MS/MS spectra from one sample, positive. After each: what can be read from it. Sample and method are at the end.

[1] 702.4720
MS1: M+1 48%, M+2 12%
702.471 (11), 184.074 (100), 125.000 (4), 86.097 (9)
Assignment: Fragment formulas: 184.074 C5H15NO4P+, 125.000 C2H6O4P+, 86.097 C5H12N+. Tentative composition C37H69NO9P+. Retention 2.3 min. Energy setting: 30.

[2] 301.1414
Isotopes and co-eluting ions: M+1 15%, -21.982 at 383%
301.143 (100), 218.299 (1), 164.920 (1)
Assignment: Ion formula C16H22NaO4+; adduct and structure open. This ion alone may not settle the call. Retention 2.5 min. Energy setting: 30.

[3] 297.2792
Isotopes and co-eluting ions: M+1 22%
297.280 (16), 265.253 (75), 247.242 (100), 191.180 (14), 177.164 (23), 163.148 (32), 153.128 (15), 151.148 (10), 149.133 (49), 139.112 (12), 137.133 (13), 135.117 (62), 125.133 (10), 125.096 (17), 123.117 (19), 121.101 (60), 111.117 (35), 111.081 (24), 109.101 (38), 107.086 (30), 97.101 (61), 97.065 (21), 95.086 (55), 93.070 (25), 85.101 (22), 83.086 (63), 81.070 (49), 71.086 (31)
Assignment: Neutral losses: CH4O to 265.253. Peaks explained: 265.253 C18H33O+, 247.242 C18H31+. C19H37O2+; most likely C19H36O2 as [M+H]+. No structure assigned. (p = 0.84). Retention 2.4 min. Energy setting: 30.

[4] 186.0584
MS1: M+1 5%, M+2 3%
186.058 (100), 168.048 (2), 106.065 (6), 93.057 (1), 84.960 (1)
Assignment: Neutral losses: H2O to 168.048. Tentative composition C8H12NO2S+. The call may need more than this one scan. (p = 0.72). Retention 2.3 min. Energy setting: 30.

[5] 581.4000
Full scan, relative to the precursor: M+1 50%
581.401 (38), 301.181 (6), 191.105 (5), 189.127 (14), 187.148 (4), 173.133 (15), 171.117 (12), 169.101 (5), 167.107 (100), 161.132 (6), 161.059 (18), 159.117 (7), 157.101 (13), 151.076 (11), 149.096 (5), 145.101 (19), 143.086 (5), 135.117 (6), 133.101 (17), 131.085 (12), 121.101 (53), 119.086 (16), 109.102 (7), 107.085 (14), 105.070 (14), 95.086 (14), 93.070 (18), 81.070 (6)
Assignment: Fragment formulas: 167.107 C10H15O2+, 145.101 C11H13+, 121.101 C9H13+. C40H53O3+; most likely C40H52O3 as [M+H]+. No structure assigned. (p = 0.78). Retention 2.3 min. Energy setting: 30.

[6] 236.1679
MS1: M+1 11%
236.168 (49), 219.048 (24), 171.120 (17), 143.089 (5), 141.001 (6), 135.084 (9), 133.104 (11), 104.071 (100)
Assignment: Formula candidates: C11H26NO2S+, score 0.51. Top candidate: [M+H]+ of C11H25NO2S. Assuming C11H26NO2S+: fragment formulas: 171.120 C10H19S+, 143.089 C8H15S+, 135.084 C6H15OS+, 133.104 C7H17S+, 104.071 C4H10NO2+. Retention 2.6 min. Energy setting: 30.

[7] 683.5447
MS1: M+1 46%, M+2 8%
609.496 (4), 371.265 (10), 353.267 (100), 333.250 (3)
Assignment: Tentative composition C38H76NaO8+. (p = 0.81). Retention 2.6 min. Energy setting: 30.

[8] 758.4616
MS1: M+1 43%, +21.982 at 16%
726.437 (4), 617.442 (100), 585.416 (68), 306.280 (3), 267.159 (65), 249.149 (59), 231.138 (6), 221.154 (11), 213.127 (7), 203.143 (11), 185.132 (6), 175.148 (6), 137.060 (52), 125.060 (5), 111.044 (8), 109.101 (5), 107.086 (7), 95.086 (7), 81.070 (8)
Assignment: Neutral losses: C2H8NO4P to 617.442. Peaks explained: 617.442 C37H61O7+, 585.416 C36H57O6+. Tentative composition C39H69NO11P+. (p = 0.74). Retention 2.5 min. Energy setting: 30.

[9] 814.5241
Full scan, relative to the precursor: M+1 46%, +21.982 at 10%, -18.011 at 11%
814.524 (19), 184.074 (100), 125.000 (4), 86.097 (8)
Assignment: Assigned ions: 184.074 C5H15NO4P+, 86.097 C5H12N+. Tentative composition C43H77NO11P+. Likely class: Glycerophospholipids. (p = 0.68). Retention 2.3 min. Energy setting: 30.

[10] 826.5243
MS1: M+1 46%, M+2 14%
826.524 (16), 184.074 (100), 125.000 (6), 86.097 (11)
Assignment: Tentative composition C44H77NO11P+. Likely class: Glycerophospholipids. This ion alone may not settle the call. (p = 0.71). Retention 2.5 min. Energy setting: 30.

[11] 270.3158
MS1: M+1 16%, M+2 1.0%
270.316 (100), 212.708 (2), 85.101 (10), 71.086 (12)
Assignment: Fragments: 85.101 C6H13+, 71.086 C5H11+. Ion formula C18H40N+; adduct and structure open. (p = 1.00). Retention 2.4 min. Energy setting: 30.

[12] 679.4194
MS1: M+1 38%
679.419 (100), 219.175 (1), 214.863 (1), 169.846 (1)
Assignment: Tentative composition C39H60NaO8+. A better scan would help confirm this. Retention 2.6 min. Energy setting: 30.

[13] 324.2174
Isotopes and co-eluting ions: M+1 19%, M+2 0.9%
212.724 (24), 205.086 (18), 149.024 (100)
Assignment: C18H30NO4+; most likely C18H26O4 as [M+NH4]+. No structure assigned. Likely class: Benzene and substituted derivatives. (p = 0.96). Retention 2.7 min. Energy setting: 30.
Chance of each structure for C18H26O4 [M+NH4]+: 13% 1-O-butyl 2-O-hexyl benzene-1,2-dicarboxylate, CCCCCCOC(=O)c1ccccc1C(=O)OCCCC | 87% something else

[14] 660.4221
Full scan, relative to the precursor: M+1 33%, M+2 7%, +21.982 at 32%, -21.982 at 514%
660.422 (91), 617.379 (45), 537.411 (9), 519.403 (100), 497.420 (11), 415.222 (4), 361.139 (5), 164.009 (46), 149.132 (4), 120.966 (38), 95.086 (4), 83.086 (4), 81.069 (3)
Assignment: Neutral losses: C2H8NO4P to 519.403. Peaks explained: 617.379 C30H59NaO9P+, 519.403 C30H56NaO5+, 164.009 C2H8NNaO4P+. A weak lead: PE 27:0;O, C32H64NO9P, [M+Na]+. (p = 0.53). Retention 2.6 min. Energy setting: 30.

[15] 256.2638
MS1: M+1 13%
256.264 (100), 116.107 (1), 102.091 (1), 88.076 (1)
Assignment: Main product ions: 102.091 C5H12NO+, 88.076 C4H10NO+. Likely Palmitamide, CCCCCCCCCCCCCCCC(N)=O or a close isomer (C16H33NO, [M+H]+). Likely class: Fatty Acyls. (p = 0.77). Retention 2.3 min. Energy setting: 30.
Chance of each structure for C16H33NO [M+H]+: 77% Palmitamide, CCCCCCCCCCCCCCCC(N)=O | 23% something else

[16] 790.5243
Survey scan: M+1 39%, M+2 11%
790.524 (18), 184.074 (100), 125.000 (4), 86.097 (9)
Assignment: Assigned ions: 184.074 C5H15NO4P+, 86.097 C5H12N+. Tentative composition C41H77NO11P+. (p = 0.80). Retention 2.7 min. Energy setting: 30.

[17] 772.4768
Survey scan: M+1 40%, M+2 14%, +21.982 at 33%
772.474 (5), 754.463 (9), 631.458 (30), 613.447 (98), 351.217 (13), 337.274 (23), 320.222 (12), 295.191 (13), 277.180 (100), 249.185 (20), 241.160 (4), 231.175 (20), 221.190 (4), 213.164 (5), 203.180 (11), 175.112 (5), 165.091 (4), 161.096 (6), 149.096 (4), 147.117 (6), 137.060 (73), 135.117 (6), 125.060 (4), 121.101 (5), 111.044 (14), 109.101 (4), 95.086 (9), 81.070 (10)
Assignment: Neutral losses: C2H8NO4P to 631.458. Fragments with one fitting formula: 147.117 C11H15+, 137.060 C8H9O2+, 135.117 C10H15+, 111.044 C6H7O2+, 95.086 C7H11+, 81.070 C6H9+. Retention 2.4 min. Energy setting: 30.

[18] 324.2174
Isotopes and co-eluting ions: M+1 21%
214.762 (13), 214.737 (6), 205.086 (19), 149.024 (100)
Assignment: Ion formula C18H30NO4+; adduct and structure open. Likely class: Benzene and substituted derivatives. (p = 0.91). Retention 2.6 min. Energy setting: 30.

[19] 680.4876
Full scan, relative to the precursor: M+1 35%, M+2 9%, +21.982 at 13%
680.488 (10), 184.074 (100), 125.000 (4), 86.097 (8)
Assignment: Fragments: 184.074 C5H15NO4P+, 86.097 C5H12N+. Tentative composition C35H71NO9P+. Likely class: Glycerophospholipids. (p = 0.68). Retention 2.5 min. Energy setting: 30.

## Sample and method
Organism: Arabidopsis thaliana
Acquired on: Thermo Q Exactive HF hybrid Orbitrap
Material: plant tissue
Method: lipidomics, CSH C18, positive mode
Dataset: Arabidopsis Nit1 knockout metabolomics
